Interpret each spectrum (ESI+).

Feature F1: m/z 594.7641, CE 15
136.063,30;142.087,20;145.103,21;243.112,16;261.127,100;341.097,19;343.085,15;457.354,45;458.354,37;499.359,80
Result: Formula: undetermined. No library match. The spectrum may be mixed. It comes off at 774 s.

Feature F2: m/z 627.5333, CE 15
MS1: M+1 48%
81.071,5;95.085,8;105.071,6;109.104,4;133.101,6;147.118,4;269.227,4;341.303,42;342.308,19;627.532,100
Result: Tentative composition C41H71O4+. This scan alone may not settle the call. It comes off at 774 s.
Fragment ions: 81.071 = C6H9+; 95.085 = C7H11+; 105.071 = C8H9+; 133.101 = C10H13+; 147.118 = C11H15+; 269.227 = C20H29+; 341.303 = C21H41O3+; 627.532 = C41H71O4+ (precursor)

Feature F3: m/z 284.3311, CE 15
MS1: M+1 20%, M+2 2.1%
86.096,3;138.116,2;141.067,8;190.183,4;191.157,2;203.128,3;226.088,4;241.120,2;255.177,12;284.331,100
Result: Formula: undetermined. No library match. It comes off at 774 s.

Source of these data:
Acquired on: Waters SYNAPT G2-S
